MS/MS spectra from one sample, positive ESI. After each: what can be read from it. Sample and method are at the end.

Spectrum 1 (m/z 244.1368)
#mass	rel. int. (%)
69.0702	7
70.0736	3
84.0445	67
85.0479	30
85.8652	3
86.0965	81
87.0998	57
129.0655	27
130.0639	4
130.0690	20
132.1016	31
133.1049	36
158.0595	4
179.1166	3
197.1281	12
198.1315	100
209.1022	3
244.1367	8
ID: Ion formula C11H19N2O4+; adduct and structure open. The selected precursor is its M+1 isotope peak. Elutes at 415 s.

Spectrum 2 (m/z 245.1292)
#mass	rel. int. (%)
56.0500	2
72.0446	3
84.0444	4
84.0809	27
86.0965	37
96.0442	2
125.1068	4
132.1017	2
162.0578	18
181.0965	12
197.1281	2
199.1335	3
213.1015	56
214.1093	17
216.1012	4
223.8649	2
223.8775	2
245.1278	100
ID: Likely formula C14H16N2O2 ([M+H]+, ion C14H17N2O2+). Confidence 0.80. Elutes at 415 s.
Peak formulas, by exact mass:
- 56.0500: C3H6N+ (loss of C11H11NO2)
- 72.0446: C3H6NO+ (loss of C11H11NO)
- 84.0444: C4H6NO+ (loss of C10H11NO)
- 84.0809: C5H10N+ (loss of C9H7NO2)
- 86.0965: C5H12N+ (loss of C9H5NO2)
- 125.1068: C7H13N2+ (loss of C7H4O2)
- 181.0965: C9H13N2O2+ (loss of C5H4)
- 213.1015: C13H13N2O+ (loss of CH4O)
- 214.1093: C13H14N2O+•
- 216.1012: C13H14NO2+ (loss of CH3N)
- 245.1278: C14H17N2O2+ (precursor)

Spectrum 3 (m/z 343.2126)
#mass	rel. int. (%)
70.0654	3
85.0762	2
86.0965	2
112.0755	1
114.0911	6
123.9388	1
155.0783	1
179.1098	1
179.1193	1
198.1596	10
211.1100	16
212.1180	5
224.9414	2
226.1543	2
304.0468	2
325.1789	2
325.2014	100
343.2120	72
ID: Best ion formula, uncertain: C19H27N4O2+. Confidence 0.62. Elutes at 416 s.
Chance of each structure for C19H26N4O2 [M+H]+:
- CC(=O)NCCCCN1CCCN=C1C(O)c1c[nH]c2ccccc12 (in silico): 11%
- something else: 89%
Peak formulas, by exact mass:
- 114.0911: C6H12NO+
- 198.1596: C10H20N3O+ (loss of C9H7NO)
- 211.1100: C13H13N3+•
- 212.1180: C13H14N3+ (loss of C6H13NO2)
- 325.2014: C19H25N4O+ (loss of H2O)
- 343.2120: C19H27N4O2+ (precursor)

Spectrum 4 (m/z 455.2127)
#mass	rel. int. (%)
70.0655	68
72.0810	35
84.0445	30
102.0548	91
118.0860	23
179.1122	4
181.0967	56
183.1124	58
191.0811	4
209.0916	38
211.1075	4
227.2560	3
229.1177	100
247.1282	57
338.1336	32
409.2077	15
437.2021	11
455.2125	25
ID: Likely formula C20H30N4O8 ([M+H]+, ion C20H31N4O8+). Confidence 0.86. Elutes at 419 s.
Chance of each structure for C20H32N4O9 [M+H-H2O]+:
- CC(C)C(NC(=O)C(CCC(=O)O)NC(=O)C1CCCN1C(=O)C(N)CCC(=O)O)C(=O)O (in silico): 10%
- something else: 90%
Peak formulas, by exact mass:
- 70.0655: C4H8N+
- 72.0810: C4H10N+
- 84.0445: C4H6NO+
- 102.0548: C4H8NO2+
- 118.0860: C5H12NO2+
- 181.0967: C9H13N2O2+
- 183.1124: C9H15N2O2+
- 209.0916: C10H13N2O3+
- 211.1075: C10H15N2O3+
- 229.1177: C10H17N2O4+
- 247.1282: C10H19N2O5+
- 338.1336: C15H20N3O6+ (loss of C5H11NO2)
- 409.2077: C19H29N4O6+ (loss of CH2O2)
- 437.2021: C20H29N4O7+ (loss of H2O)
- 455.2125: C20H31N4O8+ (precursor)

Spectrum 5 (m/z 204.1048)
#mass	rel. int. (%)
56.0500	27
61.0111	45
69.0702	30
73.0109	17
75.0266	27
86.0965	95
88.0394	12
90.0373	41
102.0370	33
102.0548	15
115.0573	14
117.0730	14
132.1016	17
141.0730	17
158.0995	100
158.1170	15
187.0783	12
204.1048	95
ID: Likely formula C9H17NO2S ([M+H]+, ion C9H18NO2S+). Confidence 0.89. Elutes at 419 s.
Chance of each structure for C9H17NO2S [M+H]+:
- 2-(2-methylpropyl)-1,3-thiazinane-4-carboxylic acid, CC(C)CC1NC(C(=O)O)CCS1: 38%
- 2-butan-2-yl-1,3-thiazinane-4-carboxylic acid, CCC(C)C1NC(C(=O)O)CCS1: 16%
- something else: 46%
Peak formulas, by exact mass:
- 56.0500: C3H6N+ (loss of C6H12O2S)
- 61.0111: C2H5S+ (loss of C7H13NO2)
- 69.0702: C5H9+ (loss of C4H9NO2S)
- 73.0109: C3H5S+ (loss of C6H13NO2)
- 75.0266: C3H7S+ (loss of C6H11NO2)
- 86.0965: C5H12N+ (loss of C4H6O2S)
- 88.0394: C3H6NO2+ (loss of C6H12S)
- 90.0373: C3H8NS+ (loss of C6H10O2)
- 102.0370: C4H8NS+ (loss of C5H10O2)
- 102.0548: C4H8NO2+ (loss of C5H10S)
- 115.0573: C6H11S+ (loss of C3H7NO2)
- 117.0730: C6H13S+ (loss of C3H5NO2)
- 132.1016: C6H14NO2+ (loss of C3H4S)
- 141.0730: C8H13S+ (loss of CH5NO2)
- 158.0995: C8H16NS+ (loss of CH2O2)
- 158.1170: C8H16NO2+ (loss of CH2S)
- 187.0783: C9H15O2S+ (loss of NH3)
- 204.1048: C9H18NO2S+ (precursor)

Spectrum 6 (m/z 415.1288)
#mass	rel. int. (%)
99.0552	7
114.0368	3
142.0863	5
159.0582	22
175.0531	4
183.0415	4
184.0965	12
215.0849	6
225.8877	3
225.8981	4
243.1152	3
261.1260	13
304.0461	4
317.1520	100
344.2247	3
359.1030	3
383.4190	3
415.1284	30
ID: Likely CCC(=O)SCCNC(=O)CCNC(=O)C(O)C(C)(C)COP(=O)(O)O (C14H27N2O8PS, [M+H]+). Confidence 0.72. Elutes at 420 s.
Chance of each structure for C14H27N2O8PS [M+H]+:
- CCC(=O)SCCNC(=O)CCNC(=O)C(O)C(C)(C)COP(=O)(O)O: 72%
- something else: 28%
Peak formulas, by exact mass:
- 99.0552: C4H7N2O+
- 142.0863: C7H12NO2+
- 159.0582: C6H11N2OS+
- 183.0415: C5H12O5P+ (piece *C(O)C(C)(C)COP(=O)(O)O)
- 184.0965: C9H14NO3+
- 215.0849: C9H15N2O2S+
- 261.1260: C11H21N2O3S+ (loss of C3H7O5P)
- 317.1520: C14H25N2O4S+ (piece *CC(C)(C)C(O)C(=O)NCCC(=O)NCCSC(=O)CC)
- 415.1284: C14H28N2O8PS+ (precursor)

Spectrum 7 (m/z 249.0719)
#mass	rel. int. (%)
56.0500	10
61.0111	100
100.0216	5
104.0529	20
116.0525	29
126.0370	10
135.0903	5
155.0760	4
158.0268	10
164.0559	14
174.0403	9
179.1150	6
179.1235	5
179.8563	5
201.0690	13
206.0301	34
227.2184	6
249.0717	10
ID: Likely formula C9H16N2O2S2 ([M+H]+, ion C9H17N2O2S2+). Confidence 0.79. Elutes at 420 s.
Peak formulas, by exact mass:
- 56.0500: C3H6N+ (loss of C6H11NO2S2)
- 61.0111: C2H5S+ (loss of C7H12N2O2S)
- 100.0216: C4H6NS+ (loss of C5H11NO2S)
- 104.0529: C4H10NS+ (loss of C5H7NO2S)
- 116.0525: C5H10NS+ (loss of C4H7NO2S)
- 126.0370: C6H8NS+ (loss of C3H9NO2S)
- 158.0268: C6H8NO2S+ (loss of C3H9NS)
- 164.0559: C6H14NS2+ (loss of C3H3NO2)
- 174.0403: C7H12NS2+ (loss of C2H5NO2)
- 201.0690: C8H13N2O2S+ (loss of CH4S)
- 206.0301: C7H12NO2S2+ (loss of C2H5N)
- 249.0717: C9H17N2O2S2+ (precursor)

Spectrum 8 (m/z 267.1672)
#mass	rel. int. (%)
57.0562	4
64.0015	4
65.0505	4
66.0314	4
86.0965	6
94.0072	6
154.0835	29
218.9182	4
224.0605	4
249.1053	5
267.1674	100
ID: [M+Na]+ of C12H24N2O3; a weak lead is Leucylleucine, CC(C)CC(N)C(=O)NC(CC(C)C)C(=O)O or something close to it. Confidence 0.53. Elutes at 421 s.
Chance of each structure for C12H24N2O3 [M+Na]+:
- Leucylleucine, CC(C)CC(N)C(=O)NC(CC(C)C)C(=O)O: 53%
- H-Ile-Leu-OH, CCC(C)C(N)C(=O)NC(CC(C)C)C(=O)O: 6%
- Isoleucylisoleucine, CCC(C)C(N)C(=O)NC(C(=O)O)C(C)CC: 6%
- something else: 35%
Peak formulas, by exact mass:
- 66.0314: C2H5NNa+
- 86.0965: C5H12N+ (loss of C7H12NNaO3)
- 154.0835: C6H13NNaO2+ (loss of C6H11NO)
- 267.1674: C12H24N2NaO3+ (precursor)

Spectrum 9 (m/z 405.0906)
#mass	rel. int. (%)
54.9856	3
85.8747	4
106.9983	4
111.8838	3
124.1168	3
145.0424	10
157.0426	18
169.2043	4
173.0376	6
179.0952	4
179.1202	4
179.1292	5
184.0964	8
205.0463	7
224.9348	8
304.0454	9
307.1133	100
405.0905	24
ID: Likely CSSCCNC(=O)CCNC(=O)C(O)C(C)(C)COP(=O)(O)O (C12H25N2O7PS2, [M+H]+). Confidence 0.71. Elutes at 422 s.
Chance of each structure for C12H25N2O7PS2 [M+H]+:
- CSSCCNC(=O)CCNC(=O)C(O)C(C)(C)COP(=O)(O)O: 71%
- something else: 29%
Peak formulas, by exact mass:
- 106.9983: C3H7S2+
- 145.0424: C5H9N2OS+
- 157.0426: C6H9N2OS+
- 173.0376: C6H9N2O2S+
- 179.1202: C7H19N2OS+
- 184.0964: C9H14NO3+
- 307.1133: C12H23N2O3S2+ (piece *CC(C)(C)C(O)C(=O)NCCC(=O)NCCSSC)
- 405.0905: C12H26N2O7PS2+ (precursor)

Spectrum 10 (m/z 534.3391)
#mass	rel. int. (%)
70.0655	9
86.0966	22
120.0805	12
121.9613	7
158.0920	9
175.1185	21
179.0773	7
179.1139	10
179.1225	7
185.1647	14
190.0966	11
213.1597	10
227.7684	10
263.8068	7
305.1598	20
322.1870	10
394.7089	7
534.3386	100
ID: Small ions: 158.0920 C6H12N3O2+, 120.0805 C8H10N+, 86.0966 C5H12N+, 70.0655 C4H8N+. Possible markers: 120.0805 (phenylalanine immonium), 86.0966 (leucine or isoleucine immonium), 70.0655 (proline immonium). No confident formula. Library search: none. Elutes at 423 s.

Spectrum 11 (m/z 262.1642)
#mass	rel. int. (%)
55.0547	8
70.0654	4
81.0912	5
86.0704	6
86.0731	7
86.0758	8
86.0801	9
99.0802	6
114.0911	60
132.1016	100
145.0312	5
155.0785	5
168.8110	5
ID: Likely formula C12H23NO5 ([M+H]+, ion C12H24NO5+). Confidence 0.82. Elutes at 424 s.
Chance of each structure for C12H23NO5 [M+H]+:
- 6-[(2,4-dihydroxy-3,3-dimethylbutanoyl)amino]hexanoic acid, CC(C)(CO)C(O)C(=O)NCCCCCC(=O)O: 13%
- something else: 87%
Peak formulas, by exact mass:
- 55.0547: C4H7+
- 70.0654: C4H8N+ (loss of C8H16O5)
- 99.0802: C6H11O+ (loss of C6H13NO4)
- 114.0911: C6H12NO+ (loss of C6H12O4)
- 132.1016: C6H14NO2+ (loss of C6H10O3)

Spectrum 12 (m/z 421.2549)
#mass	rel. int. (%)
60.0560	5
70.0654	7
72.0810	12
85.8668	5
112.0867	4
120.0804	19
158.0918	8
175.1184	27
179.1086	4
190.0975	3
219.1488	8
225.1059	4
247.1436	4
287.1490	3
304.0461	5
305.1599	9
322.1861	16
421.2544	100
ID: [M+H]+ of C20H32N6O4; a weak lead is Val-Phe-Arg, CC(C)C(N)C(=O)NC(Cc1ccccc1)C(=O)NC(CCCN=C(N)N)C(=O)O or something close to it. Confidence 0.64. Elutes at 425 s.
Chance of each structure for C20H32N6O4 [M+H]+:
- Val-Phe-Arg, CC(C)C(N)C(=O)NC(Cc1ccccc1)C(=O)NC(CCCN=C(N)N)C(=O)O: 64%
- something else: 36%
Peak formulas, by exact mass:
- 70.0654: C4H8N+
- 72.0810: C4H10N+
- 112.0867: C5H10N3+
- 120.0804: C8H10N+
- 158.0918: C6H12N3O2+
- 175.1184: C6H15N4O2+
- 190.0975: C10H12N3O+
- 219.1488: C13H19N2O+
- 247.1436: C14H19N2O2+ (loss of C6H14N4O2)
- 287.1490: C15H19N4O2+ (loss of C5H14N2O2)
- 305.1599: C15H21N4O3+ (loss of C5H12N2O)
- 322.1861: C15H24N5O3+ (loss of C5H9NO)
- 421.2544: C20H33N6O4+ (precursor)

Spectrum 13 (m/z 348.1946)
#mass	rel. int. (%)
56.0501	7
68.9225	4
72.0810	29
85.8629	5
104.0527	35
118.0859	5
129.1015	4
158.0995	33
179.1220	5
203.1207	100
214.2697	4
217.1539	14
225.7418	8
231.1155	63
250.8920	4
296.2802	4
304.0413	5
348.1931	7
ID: [M+H]+ of C15H29N3O4S; a weak lead is Met-Val-Val, CSCCC(N)C(=O)NC(C(=O)NC(C(=O)O)C(C)C)C(C)C or something close to it. Confidence 0.61. Elutes at 425 s.
Chance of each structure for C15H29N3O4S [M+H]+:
- Met-Val-Val, CSCCC(N)C(=O)NC(C(=O)NC(C(=O)O)C(C)C)C(C)C: 61%
- something else: 39%
Peak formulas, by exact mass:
- 56.0501: C3H6N+
- 72.0810: C4H10N+
- 104.0527: C4H10NS+
- 118.0859: C5H12NO2+
- 158.0995: C8H16NS+ (loss of C7H14N2O4)
- 203.1207: C9H19N2OS+ (loss of C6H11NO3)
- 217.1539: C10H21N2O3+ (loss of C5H9NOS)
- 231.1155: C10H19N2O2S+ (loss of C5H11NO2)
- 348.1931: C15H30N3O4S+ (precursor)

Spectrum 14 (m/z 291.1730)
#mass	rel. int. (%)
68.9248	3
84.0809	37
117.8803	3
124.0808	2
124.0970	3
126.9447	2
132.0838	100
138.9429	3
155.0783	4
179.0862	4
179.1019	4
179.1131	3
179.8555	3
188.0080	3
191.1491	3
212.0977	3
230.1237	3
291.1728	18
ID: Small ions: 84.0809 C5H10N+. Possible markers: 84.0809 (lysine or pipecolate immonium). Ranked ion formulas (unconfirmed): C13H27N2O3S+, score 0.40. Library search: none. Elutes at 429 s.

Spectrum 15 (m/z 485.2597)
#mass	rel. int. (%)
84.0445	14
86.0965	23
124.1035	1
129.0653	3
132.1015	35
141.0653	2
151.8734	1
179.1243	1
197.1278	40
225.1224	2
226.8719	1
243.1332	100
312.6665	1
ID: Best ion formula, uncertain: C22H37N4O8+. Confidence 0.90. Elutes at 430 s.
Peak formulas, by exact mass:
- 84.0445: C4H6NO+
- 86.0965: C5H12N+
- 132.1015: C6H14NO2+
- 197.1278: C10H17N2O2+
- 243.1332: C11H19N2O4+

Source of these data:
Method: positive ionization, MS/MS, C18 HPLC-HRMS
Run type: pooled QC
Project: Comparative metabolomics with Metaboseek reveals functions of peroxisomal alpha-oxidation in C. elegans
